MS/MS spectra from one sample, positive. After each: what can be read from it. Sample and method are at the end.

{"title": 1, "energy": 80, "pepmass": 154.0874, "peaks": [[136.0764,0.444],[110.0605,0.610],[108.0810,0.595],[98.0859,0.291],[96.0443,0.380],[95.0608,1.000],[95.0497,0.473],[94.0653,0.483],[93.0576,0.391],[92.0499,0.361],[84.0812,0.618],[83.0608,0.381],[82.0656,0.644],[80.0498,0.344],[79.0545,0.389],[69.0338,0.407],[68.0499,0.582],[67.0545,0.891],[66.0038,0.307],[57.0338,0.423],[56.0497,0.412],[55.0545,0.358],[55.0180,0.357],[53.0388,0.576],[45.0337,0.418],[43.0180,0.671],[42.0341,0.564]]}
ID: Composition C8H12NO2+; not identified further. Estimated probability 0.92.
Fragment ions: 42.0341 C2H4N+; 43.0180 C2H3O+; 45.0337 C2H5O+; 53.0388 C4H5+; 55.0180 C3H3O+ (loss of C5H9NO); 55.0545 C4H7+ (loss of C4H5NO2); 56.0497 C3H6N+ (loss of C5H6O2); 57.0338 C3H5O+ (loss of C5H7NO); 67.0545 C5H7+ (loss of C3H5NO2); 68.0499 C4H6N+ (loss of C4H6O2); 69.0338 C4H5O+ (loss of C4H7NO); 79.0545 C6H7+ (loss of C2H5NO2); 80.0498 C5H6N+ (loss of C3H6O2); 82.0656 C5H8N+ (loss of C3H4O2); 84.0812 C5H10N+ (loss of C3H2O2); 92.0499 C6H6N+ (loss of C2H6O2); 93.0576 C6H7N+•; 94.0653 C6H8N+ (loss of C2H4O2); 95.0497 C6H7O+ (loss of C2H5NO); 96.0443 C5H6NO+ (loss of C3H6O); 108.0810 C7H10N+ (loss of CH2O2); 110.0605 C6H8NO+ (loss of C2H4O); 136.0764 C8H10NO+ (loss of H2O)

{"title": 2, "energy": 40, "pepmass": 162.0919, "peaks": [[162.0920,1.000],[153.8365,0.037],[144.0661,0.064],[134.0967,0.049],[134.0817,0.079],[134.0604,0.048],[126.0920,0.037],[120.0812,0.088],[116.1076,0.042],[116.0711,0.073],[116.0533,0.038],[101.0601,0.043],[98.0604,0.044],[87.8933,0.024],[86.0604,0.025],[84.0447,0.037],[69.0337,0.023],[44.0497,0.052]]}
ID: Composition C10H12NO+; not identified further.

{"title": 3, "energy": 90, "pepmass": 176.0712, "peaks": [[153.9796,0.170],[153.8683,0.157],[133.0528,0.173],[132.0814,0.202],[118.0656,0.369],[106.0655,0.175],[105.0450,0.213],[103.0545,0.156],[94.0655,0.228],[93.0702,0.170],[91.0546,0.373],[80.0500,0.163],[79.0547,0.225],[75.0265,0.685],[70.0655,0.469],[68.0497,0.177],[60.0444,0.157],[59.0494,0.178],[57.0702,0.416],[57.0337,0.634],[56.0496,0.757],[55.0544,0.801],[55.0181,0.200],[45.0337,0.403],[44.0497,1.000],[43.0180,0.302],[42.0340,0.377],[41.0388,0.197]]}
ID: Likely formula C10H9NO2 ([M+H]+, ion C10H10NO2+). Estimated probability 0.75.
Fragment ions: 41.0388 C3H5+; 42.0340 C2H4N+; 43.0180 C2H3O+; 44.0497 C2H6N+; 45.0337 C2H5O+; 55.0181 C3H3O+; 55.0544 C4H7+; 56.0496 C3H6N+; 57.0337 C3H5O+; 60.0444 C2H6NO+; 68.0497 C4H6N+; 79.0547 C6H7+ (loss of C4H3NO2); 80.0500 C5H6N+ (loss of C5H4O2); 91.0546 C7H7+ (loss of C3H3NO2); 93.0702 C7H9+ (loss of C3HNO2); 94.0655 C6H8N+ (loss of C4H2O2); 103.0545 C8H7+ (loss of C2H3NO2); 106.0655 C7H8N+ (loss of C3H2O2); 118.0656 C8H8N+ (loss of C2H2O2); 132.0814 C9H10N+ (loss of CO2); 133.0528 C8H7NO+•

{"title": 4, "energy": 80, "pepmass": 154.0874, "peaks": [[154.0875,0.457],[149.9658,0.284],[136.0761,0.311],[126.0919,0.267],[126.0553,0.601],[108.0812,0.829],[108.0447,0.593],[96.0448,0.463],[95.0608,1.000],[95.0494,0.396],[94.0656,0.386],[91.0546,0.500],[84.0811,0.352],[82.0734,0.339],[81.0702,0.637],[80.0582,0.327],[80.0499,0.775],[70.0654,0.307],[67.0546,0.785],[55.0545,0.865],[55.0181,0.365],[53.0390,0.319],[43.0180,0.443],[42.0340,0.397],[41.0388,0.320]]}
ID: Composition C8H12NO2+; not identified further. Estimated probability 0.92.
Fragment ions: 41.0388 C3H5+; 42.0340 C2H4N+; 43.0180 C2H3O+; 53.0390 C4H5+; 55.0181 C3H3O+ (loss of C5H9NO); 55.0545 C4H7+ (loss of C4H5NO2); 67.0546 C5H7+ (loss of C3H5NO2); 70.0654 C4H8N+ (loss of C4H4O2); 80.0499 C5H6N+ (loss of C3H6O2); 81.0702 C6H9+ (loss of C2H3NO2); 84.0811 C5H10N+ (loss of C3H2O2); 91.0546 C7H7+ (loss of CH5NO2); 94.0656 C6H8N+ (loss of C2H4O2); 95.0494 C6H7O+ (loss of C2H5NO); 96.0448 C5H6NO+ (loss of C3H6O); 108.0447 C6H6NO+ (loss of C2H6O); 108.0812 C7H10N+ (loss of CH2O2); 126.0553 C6H8NO2+ (loss of C2H4); 126.0919 C7H12NO+ (loss of CO); 136.0761 C8H10NO+ (loss of H2O); 154.0875 C8H12NO2+ (precursor)

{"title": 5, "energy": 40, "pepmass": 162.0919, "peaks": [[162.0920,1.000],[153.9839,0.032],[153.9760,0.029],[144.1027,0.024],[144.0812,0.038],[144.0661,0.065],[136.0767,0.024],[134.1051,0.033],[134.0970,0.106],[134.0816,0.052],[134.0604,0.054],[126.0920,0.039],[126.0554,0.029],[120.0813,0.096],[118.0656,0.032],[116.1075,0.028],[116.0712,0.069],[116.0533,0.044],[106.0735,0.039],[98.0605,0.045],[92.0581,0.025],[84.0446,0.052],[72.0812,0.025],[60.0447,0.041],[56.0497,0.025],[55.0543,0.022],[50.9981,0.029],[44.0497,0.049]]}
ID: Composition C10H12NO+; not identified further.

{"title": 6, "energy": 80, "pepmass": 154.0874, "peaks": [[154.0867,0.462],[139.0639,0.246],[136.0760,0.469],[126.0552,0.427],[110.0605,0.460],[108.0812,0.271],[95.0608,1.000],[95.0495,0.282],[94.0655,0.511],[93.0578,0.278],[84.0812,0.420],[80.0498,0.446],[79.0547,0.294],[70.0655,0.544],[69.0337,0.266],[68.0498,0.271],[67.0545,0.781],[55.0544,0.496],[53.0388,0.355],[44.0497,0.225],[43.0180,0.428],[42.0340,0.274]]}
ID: Composition C8H12NO2+; not identified further. Estimated probability 0.92.
Fragment ions: 42.0340 C2H4N+; 43.0180 C2H3O+; 44.0497 C2H6N+; 53.0388 C4H5+; 55.0544 C4H7+ (loss of C4H5NO2); 67.0545 C5H7+ (loss of C3H5NO2); 68.0498 C4H6N+ (loss of C4H6O2); 69.0337 C4H5O+ (loss of C4H7NO); 70.0655 C4H8N+ (loss of C4H4O2); 79.0547 C6H7+ (loss of C2H5NO2); 80.0498 C5H6N+ (loss of C3H6O2); 84.0812 C5H10N+ (loss of C3H2O2); 93.0578 C6H7N+•; 94.0655 C6H8N+ (loss of C2H4O2); 95.0495 C6H7O+ (loss of C2H5NO); 108.0812 C7H10N+ (loss of CH2O2); 110.0605 C6H8NO+ (loss of C2H4O); 126.0552 C6H8NO2+ (loss of C2H4); 136.0760 C8H10NO+ (loss of H2O); 139.0639 C7H9NO2+•; 154.0867 C8H12NO2+ (precursor)

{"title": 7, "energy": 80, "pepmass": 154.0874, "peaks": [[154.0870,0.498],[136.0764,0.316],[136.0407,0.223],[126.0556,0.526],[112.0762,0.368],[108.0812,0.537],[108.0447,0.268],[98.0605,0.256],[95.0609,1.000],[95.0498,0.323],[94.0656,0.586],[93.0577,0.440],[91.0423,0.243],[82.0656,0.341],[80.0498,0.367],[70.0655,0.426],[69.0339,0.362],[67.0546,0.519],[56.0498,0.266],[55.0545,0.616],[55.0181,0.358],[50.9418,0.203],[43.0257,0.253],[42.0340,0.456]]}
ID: Composition C8H12NO2+; not identified further. Estimated probability 0.92.
Fragment ions: 42.0340 C2H4N+; 55.0181 C3H3O+ (loss of C5H9NO); 55.0545 C4H7+ (loss of C4H5NO2); 56.0498 C3H6N+ (loss of C5H6O2); 67.0546 C5H7+ (loss of C3H5NO2); 69.0339 C4H5O+ (loss of C4H7NO); 70.0655 C4H8N+ (loss of C4H4O2); 80.0498 C5H6N+ (loss of C3H6O2); 82.0656 C5H8N+ (loss of C3H4O2); 91.0423 C6H5N+•; 93.0577 C6H7N+•; 94.0656 C6H8N+ (loss of C2H4O2); 95.0498 C6H7O+ (loss of C2H5NO); 98.0605 C5H8NO+ (loss of C3H4O); 108.0447 C6H6NO+ (loss of C2H6O); 108.0812 C7H10N+ (loss of CH2O2); 112.0762 C6H10NO+ (loss of C2H2O); 126.0556 C6H8NO2+ (loss of C2H4); 136.0764 C8H10NO+ (loss of H2O); 154.0870 C8H12NO2+ (precursor)

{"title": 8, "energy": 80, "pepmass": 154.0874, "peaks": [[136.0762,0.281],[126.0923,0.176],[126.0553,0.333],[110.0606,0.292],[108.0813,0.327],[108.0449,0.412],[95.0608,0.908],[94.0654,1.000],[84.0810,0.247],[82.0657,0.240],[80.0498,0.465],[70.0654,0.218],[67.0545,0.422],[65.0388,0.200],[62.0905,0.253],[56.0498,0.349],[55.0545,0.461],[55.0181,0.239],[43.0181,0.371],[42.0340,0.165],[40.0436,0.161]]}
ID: Likely formula C8H11NO2 ([M+H]+, ion C8H12NO2+). Estimated probability 0.70.
Fragment ions: 42.0340 C2H4N+; 43.0181 C2H3O+; 55.0181 C3H3O+ (loss of C5H9NO); 55.0545 C4H7+ (loss of C4H5NO2); 56.0498 C3H6N+ (loss of C5H6O2); 65.0388 C5H5+ (loss of C3H7NO2); 67.0545 C5H7+ (loss of C3H5NO2); 70.0654 C4H8N+ (loss of C4H4O2); 80.0498 C5H6N+ (loss of C3H6O2); 82.0657 C5H8N+ (loss of C3H4O2); 84.0810 C5H10N+ (loss of C3H2O2); 94.0654 C6H8N+ (loss of C2H4O2); 108.0449 C6H6NO+ (loss of C2H6O); 108.0813 C7H10N+ (loss of CH2O2); 110.0606 C6H8NO+ (loss of C2H4O); 126.0553 C6H8NO2+ (loss of C2H4); 126.0923 C7H12NO+ (loss of CO); 136.0762 C8H10NO+ (loss of H2O)

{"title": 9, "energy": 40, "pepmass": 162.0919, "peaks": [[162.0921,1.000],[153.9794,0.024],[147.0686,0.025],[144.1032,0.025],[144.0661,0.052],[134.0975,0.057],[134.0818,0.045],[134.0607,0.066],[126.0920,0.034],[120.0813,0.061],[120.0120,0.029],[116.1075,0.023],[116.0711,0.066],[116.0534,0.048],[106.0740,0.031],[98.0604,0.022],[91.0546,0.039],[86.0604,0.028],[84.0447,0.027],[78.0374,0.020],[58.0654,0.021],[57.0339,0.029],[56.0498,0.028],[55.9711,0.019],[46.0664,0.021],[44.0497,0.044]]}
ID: Composition C10H12NO+; not identified further. Estimated probability 1.00.
Fragment ions: 44.0497 C2H6N+; 56.0498 C3H6N+; 57.0339 C3H5O+; 58.0654 C3H8N+; 84.0447 C4H6NO+ (loss of C6H6); 86.0604 C4H8NO+ (loss of C6H4); 91.0546 C7H7+ (loss of C3H5NO); 98.0604 C5H8NO+ (loss of C5H4); 120.0813 C8H10N+ (loss of C2H2O); 134.0607 C8H8NO+ (loss of C2H4); 134.0975 C9H12N+ (loss of CO); 147.0686 C9H9NO+•; 162.0921 C10H12NO+ (precursor)

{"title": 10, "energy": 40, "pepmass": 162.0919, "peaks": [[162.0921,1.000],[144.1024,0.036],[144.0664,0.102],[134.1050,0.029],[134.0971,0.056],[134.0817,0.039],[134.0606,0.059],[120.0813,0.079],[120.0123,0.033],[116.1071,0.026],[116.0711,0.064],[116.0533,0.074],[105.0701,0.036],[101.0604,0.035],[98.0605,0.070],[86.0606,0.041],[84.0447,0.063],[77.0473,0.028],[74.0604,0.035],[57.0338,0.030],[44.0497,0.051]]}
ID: Composition C10H12NO+; not identified further. Estimated probability 1.00.
Fragment ions: 44.0497 C2H6N+; 57.0338 C3H5O+; 74.0604 C3H8NO+ (loss of C7H4); 84.0447 C4H6NO+ (loss of C6H6); 86.0606 C4H8NO+ (loss of C6H4); 98.0605 C5H8NO+ (loss of C5H4); 105.0701 C8H9+ (loss of C2H3NO); 120.0813 C8H10N+ (loss of C2H2O); 134.0606 C8H8NO+ (loss of C2H4); 134.0971 C9H12N+ (loss of CO); 162.0921 C10H12NO+ (precursor)

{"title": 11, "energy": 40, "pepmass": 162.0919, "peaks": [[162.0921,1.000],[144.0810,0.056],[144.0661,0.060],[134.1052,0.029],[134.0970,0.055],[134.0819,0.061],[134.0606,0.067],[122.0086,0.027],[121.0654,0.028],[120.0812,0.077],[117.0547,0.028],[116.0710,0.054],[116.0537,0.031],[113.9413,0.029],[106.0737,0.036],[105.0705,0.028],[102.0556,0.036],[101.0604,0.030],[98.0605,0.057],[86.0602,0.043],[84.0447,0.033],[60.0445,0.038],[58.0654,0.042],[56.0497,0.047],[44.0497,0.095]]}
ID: Likely formula C10H11NO ([M+H]+, ion C10H12NO+). Estimated probability 0.85.
Fragment ions: 44.0497 C2H6N+; 56.0497 C3H6N+; 58.0654 C3H8N+; 60.0445 C2H6NO+; 84.0447 C4H6NO+ (loss of C6H6); 86.0602 C4H8NO+ (loss of C6H4); 98.0605 C5H8NO+ (loss of C5H4); 105.0705 C8H9+ (loss of C2H3NO); 120.0812 C8H10N+ (loss of C2H2O); 121.0654 C8H9O+ (loss of C2H3N); 134.0606 C8H8NO+ (loss of C2H4); 134.0970 C9H12N+ (loss of CO); 144.0810 C10H10N+ (loss of H2O); 162.0921 C10H12NO+ (precursor)

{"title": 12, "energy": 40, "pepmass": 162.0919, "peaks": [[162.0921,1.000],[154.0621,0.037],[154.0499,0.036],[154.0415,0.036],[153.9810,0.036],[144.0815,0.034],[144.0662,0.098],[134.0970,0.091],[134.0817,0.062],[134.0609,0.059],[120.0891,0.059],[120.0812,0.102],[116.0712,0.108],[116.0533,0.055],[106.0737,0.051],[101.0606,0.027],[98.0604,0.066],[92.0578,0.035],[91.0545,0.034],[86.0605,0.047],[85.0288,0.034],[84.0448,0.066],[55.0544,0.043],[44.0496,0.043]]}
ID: Composition C10H12NO+; not identified further. A better scan would help confirm this.

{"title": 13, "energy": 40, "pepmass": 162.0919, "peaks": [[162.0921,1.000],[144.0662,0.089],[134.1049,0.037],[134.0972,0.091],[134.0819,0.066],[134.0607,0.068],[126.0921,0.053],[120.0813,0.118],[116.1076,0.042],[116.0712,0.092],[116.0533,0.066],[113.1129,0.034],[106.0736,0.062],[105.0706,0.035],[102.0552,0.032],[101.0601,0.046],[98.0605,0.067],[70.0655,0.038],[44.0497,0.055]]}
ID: Composition C10H12NO+; not identified further.

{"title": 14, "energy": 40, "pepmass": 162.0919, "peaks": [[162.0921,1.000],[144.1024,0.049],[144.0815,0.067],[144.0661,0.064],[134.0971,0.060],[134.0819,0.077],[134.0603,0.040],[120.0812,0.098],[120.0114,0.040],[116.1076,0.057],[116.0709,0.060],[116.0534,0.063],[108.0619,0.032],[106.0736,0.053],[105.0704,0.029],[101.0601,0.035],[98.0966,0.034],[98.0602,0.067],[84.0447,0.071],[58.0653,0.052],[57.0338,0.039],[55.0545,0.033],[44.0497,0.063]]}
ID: Likely formula C10H11NO ([M+H]+, ion C10H12NO+). Estimated probability 0.88.
Possible structures for C10H11NO [M+H]+ (probability): Abikoviromycin, CC=C1C=CC2=NCCC3OC123 (12%); 2-methyl-1,3a-dihydrocyclohepta[c]pyrrol-3-one, CN1CC2=CC=CC=CC2C1=O (11%); 4-ethylidene-3,3a-dihydro-1H-indol-2-one, CC=C1C=CC=C2NC(=O)CC12 (4%); something else (73%)
Fragment ions: 44.0497 C2H6N+; 55.0545 C4H7+; 57.0338 C3H5O+; 58.0653 C3H8N+; 84.0447 C4H6NO+ (loss of C6H6); 98.0602 C5H8NO+ (loss of C5H4); 105.0704 C8H9+ (loss of C2H3NO); 120.0812 C8H10N+ (loss of C2H2O); 134.0603 C8H8NO+ (loss of C2H4); 134.0971 C9H12N+ (loss of CO); 144.0815 C10H10N+ (loss of H2O); 162.0921 C10H12NO+ (precursor)

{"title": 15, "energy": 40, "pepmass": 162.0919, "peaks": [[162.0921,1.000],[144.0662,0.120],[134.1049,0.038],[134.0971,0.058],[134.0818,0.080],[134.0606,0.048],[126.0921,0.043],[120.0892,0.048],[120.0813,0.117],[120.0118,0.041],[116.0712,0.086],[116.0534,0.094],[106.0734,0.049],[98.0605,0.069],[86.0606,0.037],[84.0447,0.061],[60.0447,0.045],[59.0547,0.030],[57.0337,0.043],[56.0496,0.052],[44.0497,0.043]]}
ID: Composition C10H12NO+; not identified further. A better scan would help confirm this.

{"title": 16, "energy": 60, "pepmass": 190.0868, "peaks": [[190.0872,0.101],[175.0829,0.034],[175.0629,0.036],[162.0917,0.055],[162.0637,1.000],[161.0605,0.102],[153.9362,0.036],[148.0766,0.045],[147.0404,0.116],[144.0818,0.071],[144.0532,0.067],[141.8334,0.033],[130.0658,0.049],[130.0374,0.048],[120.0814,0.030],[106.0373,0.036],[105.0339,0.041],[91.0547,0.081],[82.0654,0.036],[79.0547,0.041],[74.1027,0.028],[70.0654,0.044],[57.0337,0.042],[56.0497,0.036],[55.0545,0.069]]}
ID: Composition C11H12NO2+; not identified further. A better scan would help confirm this. Much of the strong signal is not assigned to this ion.

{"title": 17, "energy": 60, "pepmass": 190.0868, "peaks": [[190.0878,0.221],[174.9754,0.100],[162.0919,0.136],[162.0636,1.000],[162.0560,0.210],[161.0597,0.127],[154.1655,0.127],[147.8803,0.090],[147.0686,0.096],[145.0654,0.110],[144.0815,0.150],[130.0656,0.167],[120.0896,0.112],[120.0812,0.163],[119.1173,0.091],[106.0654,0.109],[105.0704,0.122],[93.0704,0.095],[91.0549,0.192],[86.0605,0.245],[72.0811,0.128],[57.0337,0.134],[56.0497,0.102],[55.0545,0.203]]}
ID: Composition C11H12NO2+; not identified further. Estimated probability 0.97.
Fragment ions: 55.0545 C4H7+; 56.0497 C3H6N+; 57.0337 C3H5O+; 86.0605 C4H8NO+; 91.0549 C7H7+ (loss of C4H5NO2); 93.0704 C7H9+ (loss of C4H3NO2); 105.0704 C8H9+ (loss of C3H3NO2); 106.0654 C7H8N+ (loss of C4H4O2); 120.0812 C8H10N+ (loss of C3H2O2); 130.0656 C9H8N+ (loss of C2H4O2); 144.0815 C10H10N+ (loss of CH2O2); 145.0654 C10H9O+ (loss of CH3NO); 161.0597 C10H9O2+ (loss of CH3N); 162.0560 C9H8NO2+ (loss of C2H4); 162.0919 C10H12NO+ (loss of CO); 190.0878 C11H12NO2+ (precursor)

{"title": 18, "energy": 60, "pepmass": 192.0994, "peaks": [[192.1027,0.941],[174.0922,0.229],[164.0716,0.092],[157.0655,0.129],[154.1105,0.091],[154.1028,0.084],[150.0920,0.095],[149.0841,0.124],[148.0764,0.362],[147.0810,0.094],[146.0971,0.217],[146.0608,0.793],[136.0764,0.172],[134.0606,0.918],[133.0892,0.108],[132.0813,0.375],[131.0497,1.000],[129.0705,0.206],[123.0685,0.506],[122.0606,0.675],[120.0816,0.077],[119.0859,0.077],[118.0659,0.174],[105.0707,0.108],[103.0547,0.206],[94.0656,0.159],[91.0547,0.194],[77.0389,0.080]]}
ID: By mass alone: 150.0920 C9H12NO+, 136.0764 C8H10NO+, 122.0606 C7H8NO+, 120.0816 C8H10N+, 118.0659 C8H8N+, 94.0656 C6H8N+. Commonly read as 136.0764 (tyrosine immonium), though other structures fit. No formula scored well. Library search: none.

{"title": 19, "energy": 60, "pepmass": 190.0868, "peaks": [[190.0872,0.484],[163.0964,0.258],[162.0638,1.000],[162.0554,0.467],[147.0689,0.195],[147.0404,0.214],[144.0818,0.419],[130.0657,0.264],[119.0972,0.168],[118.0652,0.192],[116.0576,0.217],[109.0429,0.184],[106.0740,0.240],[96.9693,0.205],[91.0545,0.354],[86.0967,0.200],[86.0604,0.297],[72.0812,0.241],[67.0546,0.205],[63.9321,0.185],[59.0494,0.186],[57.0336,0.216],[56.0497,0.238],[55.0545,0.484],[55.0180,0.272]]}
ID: Likely formula C11H11NO2 ([M+H]+, ion C11H12NO2+). Estimated probability 0.82.
Fragment ions: 55.0180 C3H3O+; 55.0545 C4H7+; 56.0497 C3H6N+; 57.0336 C3H5O+; 59.0494 C3H7O+; 67.0546 C5H7+; 86.0604 C4H8NO+; 91.0545 C7H7+ (loss of C4H5NO2); 118.0652 C8H8N+ (loss of C3H4O2); 130.0657 C9H8N+ (loss of C2H4O2); 144.0818 C10H10N+ (loss of CH2O2); 147.0689 C9H9NO+•; 162.0554 C9H8NO2+ (loss of C2H4); 190.0872 C11H12NO2+ (precursor)

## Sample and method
Mass spectrometer: Thermo Orbitrap Exploris 480
Material: feces
Extract: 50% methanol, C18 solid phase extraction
Clinical group: ME/CFS patient
Run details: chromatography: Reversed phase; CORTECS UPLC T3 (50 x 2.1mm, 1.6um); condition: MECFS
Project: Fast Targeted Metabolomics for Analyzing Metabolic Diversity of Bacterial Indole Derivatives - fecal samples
